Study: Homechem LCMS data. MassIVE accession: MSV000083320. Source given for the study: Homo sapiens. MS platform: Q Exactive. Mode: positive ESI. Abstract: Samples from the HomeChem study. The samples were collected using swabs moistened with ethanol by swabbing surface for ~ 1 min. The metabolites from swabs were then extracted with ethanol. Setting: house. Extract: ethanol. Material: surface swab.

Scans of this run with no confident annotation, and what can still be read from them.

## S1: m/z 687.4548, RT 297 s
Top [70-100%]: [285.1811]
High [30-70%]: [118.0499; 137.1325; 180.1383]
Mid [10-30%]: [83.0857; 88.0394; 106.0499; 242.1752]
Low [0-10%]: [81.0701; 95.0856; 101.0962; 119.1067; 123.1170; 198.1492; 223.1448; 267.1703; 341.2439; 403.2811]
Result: C34H63N4O10+; most likely C34H62N4O10 as [M+H]+. No structure assigned.
Structure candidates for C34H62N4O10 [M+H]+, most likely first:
CC1(C)CC(NC(=O)OCCCCCCOC(=O)NC2CC(C)(C)CC(C)(CNC(=O)OCCO)C2)CC(C)(CNC(=O)OCCO)C1 (in silico): 0.15
CC1(C)CC(NC(=O)OCCO)CC(C)(CNC(=O)OCCCCCCOC(=O)NCC2(C)CC(NC(=O)OCCO)CC(C)(C)C2)C1 (in silico): 0.03
something else: 0.82
Fragment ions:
403.2811 C20H39N2O6+
341.2439 C18H33N2O4+
285.1811 C14H25N2O4+
242.1752 C13H24NO3+
223.1448 C12H19N2O2+
180.1383 C11H18NO+
137.1325 C10H17+
119.1067 C6H15O2+
118.0499 C4H8NO3+
106.0499 C3H8NO3+
101.0962 C6H13O+
88.0394 C3H6NO2+
83.0857 C6H11+
81.0701 C6H9+

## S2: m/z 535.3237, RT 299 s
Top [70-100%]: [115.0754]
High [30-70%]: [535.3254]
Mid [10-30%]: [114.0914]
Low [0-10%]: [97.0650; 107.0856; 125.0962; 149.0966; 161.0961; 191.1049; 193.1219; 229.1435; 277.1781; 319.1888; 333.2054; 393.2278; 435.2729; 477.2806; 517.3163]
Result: Best ion formula, uncertain: C30H47O8+. A better scan would help confirm this.
Structure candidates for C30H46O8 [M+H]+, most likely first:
Cucurbitacin H, CC1(C)C(=O)C(O)CC2C1=CCC1C2(C)C(=O)CC2(C)C(C(C)(O)C(=O)CC(O)C(C)(C)O)C(O)CC12C: 0.08
CC(C)(O)C(O)CC(=O)C(C)(O)C1C(O)CC2(C)C3CC=C4C(CC(=O)C(O)C4(C)C)C3(C)C(=O)CC12C: 0.06
something else: 0.86
Fragment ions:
535.3254 C30H47O8+ (precursor)
517.3163 C30H45O7+ (loss of H2O)
435.2729 C25H39O6+ (loss of C5H8O2)
333.2054 C20H29O4+
229.1435 C12H21O4+
115.0754 C6H11O2+
97.0650 C6H9O+

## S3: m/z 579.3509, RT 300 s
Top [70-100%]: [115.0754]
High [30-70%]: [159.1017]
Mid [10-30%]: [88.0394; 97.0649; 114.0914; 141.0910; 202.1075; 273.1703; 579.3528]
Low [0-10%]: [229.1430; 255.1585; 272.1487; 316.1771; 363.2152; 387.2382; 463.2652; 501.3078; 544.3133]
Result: Fragments with one fitting formula: 159.1017 C8H15O3+, 141.0910 C8H13O2+, 115.0754 C6H11O2+, 114.0914 C6H12NO+, 97.0649 C6H9O+, 88.0394 C3H6NO2+.

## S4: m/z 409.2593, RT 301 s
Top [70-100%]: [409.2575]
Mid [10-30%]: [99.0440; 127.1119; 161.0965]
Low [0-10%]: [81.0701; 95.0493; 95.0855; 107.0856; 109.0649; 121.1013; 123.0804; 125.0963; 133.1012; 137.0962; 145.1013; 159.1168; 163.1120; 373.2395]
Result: Ion formula C23H37O6+; adduct and structure open. A better scan would help confirm this.
Fragment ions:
409.2575 C23H37O6+ (precursor)
163.1120 C11H15O+
161.0965 C11H13O+
159.1168 C12H15+
145.1013 C11H13+
137.0962 C9H13O+
133.1012 C10H13+
127.1119 C8H15O+
123.0804 C8H11O+
109.0649 C7H9O+
107.0856 C8H11+
99.0440 C5H7O2+
95.0855 C7H11+
95.0493 C6H7O+
81.0701 C6H9+

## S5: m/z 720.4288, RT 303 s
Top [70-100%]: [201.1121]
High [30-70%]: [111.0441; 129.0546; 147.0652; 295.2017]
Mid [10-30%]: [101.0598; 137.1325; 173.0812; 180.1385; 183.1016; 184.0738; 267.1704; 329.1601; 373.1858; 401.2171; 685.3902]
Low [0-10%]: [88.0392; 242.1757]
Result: Best ion formula, uncertain: C34H62N3O13+.
Fragment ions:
685.3902 C34H57N2O12+ (loss of H2O + NH3)
401.2171 C20H33O8+
373.1858 C18H29O8+
329.1601 C16H25O7+
295.2017 C16H27N2O3+
267.1704 C14H23N2O3+
242.1757 C13H24NO3+
201.1121 C10H17O4+
184.0738 C9H12O4+•
183.1016 C10H15O3+
180.1385 C11H18NO+
173.0812 C8H13O4+
147.0652 C6H11O4+
137.1325 C10H17+
129.0546 C6H9O3+
111.0441 C6H7O2+
101.0598 C5H9O2+
88.0392 C3H6NO2+

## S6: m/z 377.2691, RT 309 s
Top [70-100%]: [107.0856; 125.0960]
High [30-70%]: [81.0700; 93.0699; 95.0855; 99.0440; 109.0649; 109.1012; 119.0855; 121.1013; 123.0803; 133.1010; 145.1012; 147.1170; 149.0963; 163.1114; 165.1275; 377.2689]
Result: Best ion formula, uncertain: C23H37O4+. A better scan would help confirm this.
Fragment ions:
377.2689 C23H37O4+ (precursor)
165.1275 C11H17O+
163.1114 C11H15O+
149.0963 C10H13O+
147.1170 C11H15+
145.1012 C11H13+
133.1010 C10H13+
123.0803 C8H11O+
119.0855 C9H11+
109.1012 C8H13+
109.0649 C7H9O+
107.0856 C8H11+
99.0440 C5H7O2+
95.0855 C7H11+
93.0699 C7H9+
81.0700 C6H9+

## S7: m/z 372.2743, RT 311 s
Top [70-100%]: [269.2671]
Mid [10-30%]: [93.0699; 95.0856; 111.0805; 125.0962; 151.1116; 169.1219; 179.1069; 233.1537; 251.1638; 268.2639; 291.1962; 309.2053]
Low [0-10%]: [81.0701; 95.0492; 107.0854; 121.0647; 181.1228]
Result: Fragments with one fitting formula: 151.1116 C10H15O+, 121.0647 C8H9O+, 111.0805 C7H11O+, 107.0854 C8H11+, 95.0856 C7H11+, 95.0492 C6H7O+, 93.0699 C7H9+, 81.0701 C6H9+.

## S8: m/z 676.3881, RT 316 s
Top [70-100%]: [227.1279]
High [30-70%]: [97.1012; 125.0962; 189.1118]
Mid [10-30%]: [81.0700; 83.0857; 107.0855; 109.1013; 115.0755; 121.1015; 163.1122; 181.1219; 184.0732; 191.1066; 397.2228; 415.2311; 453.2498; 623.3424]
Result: Candidate ion formulas, none certain: C33H58NO13+, score 0.13. Fragments with one fitting formula: 163.1122 C11H15O+, 115.0755 C6H11O2+, 109.1013 C8H13+, 107.0855 C8H11+, 97.1012 C7H13+, 83.0857 C6H11+, 81.0700 C6H9+.

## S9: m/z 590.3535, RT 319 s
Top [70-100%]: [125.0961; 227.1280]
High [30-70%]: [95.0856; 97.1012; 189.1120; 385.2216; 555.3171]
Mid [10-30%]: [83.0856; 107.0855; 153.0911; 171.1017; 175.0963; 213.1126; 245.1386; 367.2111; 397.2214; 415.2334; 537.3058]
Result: Best ion formula, uncertain: C29H52NO11+. Another ion of the same compound would help confirm this.
Fragment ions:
555.3171 C29H47O10+ (loss of H2O + NH3)
537.3058 C29H45O9+ (loss of 2 H2O + NH3)
415.2334 C21H35O8+ (loss of C8H17NO3)
397.2214 C21H33O7+ (loss of C8H19NO4)
385.2216 C20H33O7+
367.2111 C20H31O6+
245.1386 C12H21O5+
227.1280 C12H19O4+
213.1126 C11H17O4+
189.1120 C9H17O4+
175.0963 C8H15O4+
171.1017 C9H15O3+
153.0911 C9H13O2+
107.0855 C8H11+
97.1012 C7H13+
95.0856 C7H11+
83.0856 C6H11+

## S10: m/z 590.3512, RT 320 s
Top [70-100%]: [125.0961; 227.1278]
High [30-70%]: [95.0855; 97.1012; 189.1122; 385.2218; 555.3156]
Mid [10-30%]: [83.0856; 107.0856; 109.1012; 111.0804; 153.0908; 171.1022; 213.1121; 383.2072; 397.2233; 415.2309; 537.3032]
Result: Candidate ion formulas, none certain: C29H52NO11+, score 0.08. Neutral losses: H2O + NH3 to 555.3156. Fragments with one fitting formula: 171.1022 C9H15O3+, 111.0804 C7H11O+, 109.1012 C8H13+, 107.0856 C8H11+, 97.1012 C7H13+, 95.0855 C7H11+, 83.0856 C6H11+.

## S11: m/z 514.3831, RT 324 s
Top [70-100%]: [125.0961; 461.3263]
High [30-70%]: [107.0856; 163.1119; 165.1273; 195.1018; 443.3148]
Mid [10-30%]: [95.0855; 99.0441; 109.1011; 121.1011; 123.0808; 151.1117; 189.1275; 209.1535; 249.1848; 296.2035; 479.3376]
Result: Fragments with one fitting formula: 165.1273 C11H17O+, 163.1119 C11H15O+, 151.1117 C10H15O+, 123.0808 C8H11O+, 109.1011 C8H13+, 107.0856 C8H11+, 99.0441 C5H7O2+, 95.0855 C7H11+.

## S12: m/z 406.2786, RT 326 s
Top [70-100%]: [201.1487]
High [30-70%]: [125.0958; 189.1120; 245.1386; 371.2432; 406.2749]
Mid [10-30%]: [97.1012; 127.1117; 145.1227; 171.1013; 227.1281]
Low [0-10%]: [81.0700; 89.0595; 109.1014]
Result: Best ion formula, uncertain: C20H40NO7+.
Fragment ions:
371.2432 C20H35O6+ (loss of H2O + NH3)
245.1386 C12H21O5+ (loss of C8H19NO2)
201.1487 C11H21O3+
189.1120 C9H17O4+
171.1013 C9H15O3+
145.1227 C8H17O2+
127.1117 C8H15O+
109.1014 C8H13+
97.1012 C7H13+
89.0595 C4H9O2+
81.0700 C6H9+

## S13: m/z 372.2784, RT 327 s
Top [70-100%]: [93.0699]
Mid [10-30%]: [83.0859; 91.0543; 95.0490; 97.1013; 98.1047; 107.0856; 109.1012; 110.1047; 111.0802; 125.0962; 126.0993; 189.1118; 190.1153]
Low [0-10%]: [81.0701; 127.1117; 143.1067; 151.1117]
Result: Fragments with one fitting formula: 151.1117 C10H15O+, 143.1067 C8H15O2+, 127.1117 C8H15O+, 109.1012 C8H13+, 107.0856 C8H11+, 97.1013 C7H13+, 95.0490 C6H7O+, 93.0699 C7H9+, 91.0543 C7H7+, 83.0859 C6H11+, 81.0701 C6H9+. Often a marker: 91.0543 (benzyl or tropylium); isomers are possible.

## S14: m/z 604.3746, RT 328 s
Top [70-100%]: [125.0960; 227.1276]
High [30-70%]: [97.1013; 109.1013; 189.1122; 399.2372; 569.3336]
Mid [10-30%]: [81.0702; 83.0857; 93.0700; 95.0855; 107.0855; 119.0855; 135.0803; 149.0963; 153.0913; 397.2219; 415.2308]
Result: Fragments with one fitting formula: 149.0963 C10H13O+, 135.0803 C9H11O+, 119.0855 C9H11+, 109.1013 C8H13+, 107.0855 C8H11+, 97.1013 C7H13+, 95.0855 C7H11+, 93.0700 C7H9+, 83.0857 C6H11+, 81.0702 C6H9+.

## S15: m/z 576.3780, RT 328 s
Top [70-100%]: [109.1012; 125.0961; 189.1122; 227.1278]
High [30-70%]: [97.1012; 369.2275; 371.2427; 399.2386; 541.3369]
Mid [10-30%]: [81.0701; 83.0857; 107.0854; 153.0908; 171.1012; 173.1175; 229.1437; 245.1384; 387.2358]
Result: Best ion formula, uncertain: C29H54NO10+.
Fragment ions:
541.3369 C29H49O9+ (loss of H2O + NH3)
399.2386 C21H35O7+ (loss of C8H19NO3)
371.2427 C20H35O6+
369.2275 C20H33O6+
245.1384 C12H21O5+
229.1437 C12H21O4+
227.1278 C12H19O4+
189.1122 C9H17O4+
173.1175 C9H17O3+
171.1012 C9H15O3+
153.0908 C9H13O2+
109.1012 C8H13+
107.0854 C8H11+
97.1012 C7H13+
83.0857 C6H11+
81.0701 C6H9+

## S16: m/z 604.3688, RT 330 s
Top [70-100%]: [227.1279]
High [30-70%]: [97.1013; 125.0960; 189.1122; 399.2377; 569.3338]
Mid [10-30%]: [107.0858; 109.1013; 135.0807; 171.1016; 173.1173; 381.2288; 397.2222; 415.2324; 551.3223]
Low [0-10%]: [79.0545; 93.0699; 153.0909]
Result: Best ion formula, uncertain: C30H54NO11+.
Fragment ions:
569.3338 C30H49O10+ (loss of H2O + NH3)
551.3223 C30H47O9+ (loss of 2 H2O + NH3)
415.2324 C21H35O8+ (loss of C9H19NO3)
399.2377 C21H35O7+
397.2222 C21H33O7+
381.2288 C21H33O6+
227.1279 C12H19O4+
189.1122 C9H17O4+
173.1173 C9H17O3+
171.1016 C9H15O3+
153.0909 C9H13O2+
135.0807 C9H11O+
109.1013 C8H13+
107.0858 C8H11+
97.1013 C7H13+
93.0699 C7H9+
79.0545 C6H7+

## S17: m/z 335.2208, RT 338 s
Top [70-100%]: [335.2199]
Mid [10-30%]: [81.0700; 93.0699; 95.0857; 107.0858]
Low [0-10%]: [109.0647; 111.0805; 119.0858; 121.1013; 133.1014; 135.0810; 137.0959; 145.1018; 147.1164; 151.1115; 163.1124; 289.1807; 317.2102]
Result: A weak lead: FA 20:5;O2, C20H30O4, [M+H]+.
Fragment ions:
335.2199 C20H31O4+ (precursor)
317.2102 C20H29O3+ (loss of H2O)
289.1807 C18H25O3+ (loss of C2H6O)
163.1124 C11H15O+ (loss of C9H16O3)
151.1115 C10H15O+ (loss of C10H16O3)
147.1164 C11H15+ (loss of C9H16O4)
145.1018 C11H13+ (loss of C9H18O4)
137.0959 C9H13O+ (loss of C11H18O3)
135.0810 C9H11O+
133.1014 C10H13+
119.0858 C9H11+
111.0805 C7H11O+
109.0647 C7H9O+
107.0858 C8H11+
95.0857 C7H11+
93.0699 C7H9+
81.0700 C6H9+

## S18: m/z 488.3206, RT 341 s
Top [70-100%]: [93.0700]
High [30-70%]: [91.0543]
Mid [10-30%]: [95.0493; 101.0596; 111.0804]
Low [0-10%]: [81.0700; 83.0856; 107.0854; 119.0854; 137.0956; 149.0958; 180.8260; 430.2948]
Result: Candidate ion formulas, none certain: C25H46NO8+, score 0.39. Fragments with one fitting formula: 111.0804 C7H11O+, 101.0596 C5H9O2+, 95.0493 C6H7O+, 93.0700 C7H9+, 91.0543 C7H7+, 81.0700 C6H9+. Often a marker: 91.0543 (benzyl or tropylium); isomers are possible.

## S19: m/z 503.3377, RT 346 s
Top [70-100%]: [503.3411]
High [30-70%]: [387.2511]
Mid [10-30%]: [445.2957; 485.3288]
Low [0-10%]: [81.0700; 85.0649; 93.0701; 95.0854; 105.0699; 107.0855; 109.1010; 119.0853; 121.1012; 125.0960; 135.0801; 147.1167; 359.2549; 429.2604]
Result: Neutral losses: H2O to 485.3288. Fragments with one fitting formula: 147.1167 C11H15+, 119.0853 C9H11+, 109.1010 C8H13+, 107.0855 C8H11+, 105.0699 C8H9+, 95.0854 C7H11+, 93.0701 C7H9+, 85.0649 C5H9O+, 81.0700 C6H9+.

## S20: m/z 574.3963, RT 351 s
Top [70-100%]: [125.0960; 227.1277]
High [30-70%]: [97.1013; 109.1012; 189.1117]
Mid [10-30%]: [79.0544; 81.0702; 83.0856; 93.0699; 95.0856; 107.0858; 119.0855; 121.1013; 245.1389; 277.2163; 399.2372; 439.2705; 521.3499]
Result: Candidate ion formulas, none certain: C30H56NO9+, score 0.54. Under C30H56NO9+: assigned ions: 399.2372 C21H35O7+, 277.2163 C18H29O2+, 245.1389 C12H21O5+, 227.1277 C12H19O4+, 189.1117 C9H17O4+, 119.0855 C9H11+, 109.1012 C8H13+, 107.0858 C8H11+, 97.1013 C7H13+, 95.0856 C7H11+, 93.0699 C7H9+, 83.0856 C6H11+, 81.0702 C6H9+, 79.0544 C6H7+.

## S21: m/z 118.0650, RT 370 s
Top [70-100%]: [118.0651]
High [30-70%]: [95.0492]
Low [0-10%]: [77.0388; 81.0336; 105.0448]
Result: Best ion formula, uncertain: C8H8N+.

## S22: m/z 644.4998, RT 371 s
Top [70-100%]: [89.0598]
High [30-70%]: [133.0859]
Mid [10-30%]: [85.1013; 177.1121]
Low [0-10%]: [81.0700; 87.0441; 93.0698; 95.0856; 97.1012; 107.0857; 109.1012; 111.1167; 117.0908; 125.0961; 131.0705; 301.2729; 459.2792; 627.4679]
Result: Fragments with one fitting formula: 133.0859 C6H13O3+, 89.0598 C4H9O2+, 87.0441 C4H7O2+, 85.1013 C6H13+. Often a marker: 133.0859 (polyethylene glycol unit), 89.0598 (polyethylene glycol unit); isomers are possible.

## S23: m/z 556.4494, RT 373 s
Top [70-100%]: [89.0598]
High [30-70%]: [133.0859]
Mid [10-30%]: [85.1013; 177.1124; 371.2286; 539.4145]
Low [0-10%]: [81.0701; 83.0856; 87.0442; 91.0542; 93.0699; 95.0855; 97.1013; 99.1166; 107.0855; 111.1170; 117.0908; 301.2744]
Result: Fragments with one fitting formula: 133.0859 C6H13O3+, 97.1013 C7H13+, 93.0699 C7H9+, 89.0598 C4H9O2+, 85.1013 C6H13+. Often a marker: 133.0859 (polyethylene glycol unit), 89.0598 (polyethylene glycol unit); isomers are possible.

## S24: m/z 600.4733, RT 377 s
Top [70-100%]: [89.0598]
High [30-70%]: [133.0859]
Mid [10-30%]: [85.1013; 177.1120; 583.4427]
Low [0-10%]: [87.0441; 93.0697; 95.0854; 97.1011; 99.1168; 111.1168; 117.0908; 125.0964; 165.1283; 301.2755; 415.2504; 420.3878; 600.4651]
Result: Fragments with one fitting formula: 133.0859 C6H13O3+, 117.0908 C6H13O2+, 111.1168 C8H15+, 99.1168 C7H15+, 95.0854 C7H11+, 93.0697 C7H9+, 89.0598 C4H9O2+, 87.0441 C4H7O2+, 85.1013 C6H13+. Often a marker: 133.0859 (polyethylene glycol unit), 89.0598 (polyethylene glycol unit); isomers are possible.

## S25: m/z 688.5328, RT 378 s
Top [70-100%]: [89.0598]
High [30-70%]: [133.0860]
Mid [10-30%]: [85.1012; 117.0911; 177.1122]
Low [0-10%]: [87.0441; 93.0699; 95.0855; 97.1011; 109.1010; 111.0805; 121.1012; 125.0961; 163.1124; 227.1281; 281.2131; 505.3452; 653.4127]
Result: Candidate ion formulas, none certain: C38H74NO9+, score 0.18. Fragments with one fitting formula: 163.1124 C11H15O+, 133.0860 C6H13O3+, 117.0911 C6H13O2+, 111.0805 C7H11O+, 109.1010 C8H13+, 97.1011 C7H13+, 95.0855 C7H11+, 93.0699 C7H9+, 89.0598 C4H9O2+, 87.0441 C4H7O2+, 85.1012 C6H13+. Often a marker: 133.0860 (polyethylene glycol unit), 89.0598 (polyethylene glycol unit); isomers are possible.
